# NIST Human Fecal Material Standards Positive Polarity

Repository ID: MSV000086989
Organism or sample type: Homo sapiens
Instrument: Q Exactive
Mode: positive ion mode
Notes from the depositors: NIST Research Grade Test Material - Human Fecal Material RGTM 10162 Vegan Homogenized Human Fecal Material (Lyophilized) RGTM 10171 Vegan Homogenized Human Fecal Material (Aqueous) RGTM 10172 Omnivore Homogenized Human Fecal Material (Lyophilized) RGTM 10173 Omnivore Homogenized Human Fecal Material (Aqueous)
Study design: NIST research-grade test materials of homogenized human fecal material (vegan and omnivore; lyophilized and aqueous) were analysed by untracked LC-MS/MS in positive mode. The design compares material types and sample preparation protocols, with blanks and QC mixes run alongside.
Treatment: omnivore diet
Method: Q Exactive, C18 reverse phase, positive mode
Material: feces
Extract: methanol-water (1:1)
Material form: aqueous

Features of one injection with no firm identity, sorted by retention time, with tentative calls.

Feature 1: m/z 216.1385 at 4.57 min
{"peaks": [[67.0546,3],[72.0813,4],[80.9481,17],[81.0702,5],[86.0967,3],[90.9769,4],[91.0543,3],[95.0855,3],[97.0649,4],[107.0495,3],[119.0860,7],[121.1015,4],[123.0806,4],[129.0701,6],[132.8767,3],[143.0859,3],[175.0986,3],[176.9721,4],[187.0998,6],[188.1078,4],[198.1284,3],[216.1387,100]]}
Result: Tentative composition C14H18NO+. Confidence 0.88.
Peak assignments: m/z 216.1387 C14H18NO+ (precursor) | m/z 198.1284 C14H16N+ loss of H2O | m/z 188.1078 C12H14NO+ loss of C2H4 | m/z 187.0998 C12H13NO+• | m/z 143.0859 C11H11+ loss of C3H7NO | m/z 129.0701 C10H9+ loss of C4H9NO | m/z 123.0806 C8H11O+ loss of C6H7N | m/z 121.1015 C9H13+ loss of C5H5NO | m/z 119.0860 C9H11+ loss of C5H7NO | m/z 107.0495 C7H7O+ loss of C7H11N | m/z 97.0649 C6H9O+ loss of C8H9N | m/z 95.0855 C7H11+ loss of C7H7NO | m/z 91.0543 C7H7+ loss of C7H11NO | m/z 86.0967 C5H12N+ loss of C9H6O | m/z 81.0702 C6H9+ loss of C8H9NO | m/z 72.0813 C4H10N+ loss of C10H8O | m/z 67.0546 C5H7+ loss of C9H11NO

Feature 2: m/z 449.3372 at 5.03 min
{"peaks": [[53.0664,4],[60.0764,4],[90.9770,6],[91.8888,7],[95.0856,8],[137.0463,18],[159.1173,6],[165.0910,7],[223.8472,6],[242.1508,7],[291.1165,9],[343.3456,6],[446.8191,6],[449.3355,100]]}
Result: Small ions: 159.1173 C12H15+, 137.0463 C5H5N4O+, 95.0856 C7H11+.

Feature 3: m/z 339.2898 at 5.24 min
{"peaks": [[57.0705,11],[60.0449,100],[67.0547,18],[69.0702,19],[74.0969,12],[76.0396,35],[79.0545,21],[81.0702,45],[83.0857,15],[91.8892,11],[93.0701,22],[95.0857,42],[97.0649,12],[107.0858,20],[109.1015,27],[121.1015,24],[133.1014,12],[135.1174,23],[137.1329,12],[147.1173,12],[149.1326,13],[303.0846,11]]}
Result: Likely formula C21H38O3 ([M+H]+, ion C21H39O3+). Confidence 0.82.
Peak assignments: m/z 149.1326 C11H17+ loss of C10H22O3 | m/z 147.1173 C11H15+ loss of C10H24O3 | m/z 137.1329 C10H17+ | m/z 135.1174 C10H15+ | m/z 133.1014 C10H13+ | m/z 121.1015 C9H13+ | m/z 109.1015 C8H13+ | m/z 107.0858 C8H11+ | m/z 97.0649 C6H9O+ | m/z 95.0857 C7H11+ | m/z 93.0701 C7H9+ | m/z 83.0857 C6H11+ | m/z 81.0702 C6H9+ | m/z 79.0545 C6H7+ | m/z 69.0702 C5H9+ | m/z 67.0547 C5H7+ | m/z 57.0705 C4H9+

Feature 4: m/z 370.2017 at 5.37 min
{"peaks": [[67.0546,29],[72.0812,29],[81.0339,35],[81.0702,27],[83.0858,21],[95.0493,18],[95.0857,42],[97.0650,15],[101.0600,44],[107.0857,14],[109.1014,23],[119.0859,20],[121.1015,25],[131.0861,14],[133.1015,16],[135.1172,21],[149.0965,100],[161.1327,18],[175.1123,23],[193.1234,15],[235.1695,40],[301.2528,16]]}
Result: Ranked ion formulas (unconfirmed): C22H28NO4+ (score 0.89, explains 96%). If C22H28NO4+: fragment formulas: 235.1695 C15H23O2+, 193.1234 C12H17O2+, 175.1123 C12H15O+, 161.1327 C12H17+, 149.0965 C10H13O+, 135.1172 C10H15+, 133.1015 C10H13+, 131.0861 C10H11+, 121.1015 C9H13+, 119.0859 C9H11+, 109.1014 C8H13+, 107.0857 C8H11+, 101.0600 C5H9O2+, 97.0650 C6H9O+, 95.0857 C7H11+, 95.0493 C6H7O+, 83.0858 C6H11+, 81.0702 C6H9+, 81.0339 C5H5O+, 72.0812 C4H10N+, 67.0546 C5H7+.

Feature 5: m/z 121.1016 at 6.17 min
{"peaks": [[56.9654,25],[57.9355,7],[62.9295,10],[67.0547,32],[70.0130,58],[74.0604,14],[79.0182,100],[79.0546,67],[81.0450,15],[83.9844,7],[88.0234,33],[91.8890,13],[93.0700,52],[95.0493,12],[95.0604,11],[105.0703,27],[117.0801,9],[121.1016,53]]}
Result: The ion is C9H13+. Much of the strong signal is not assigned to this ion.
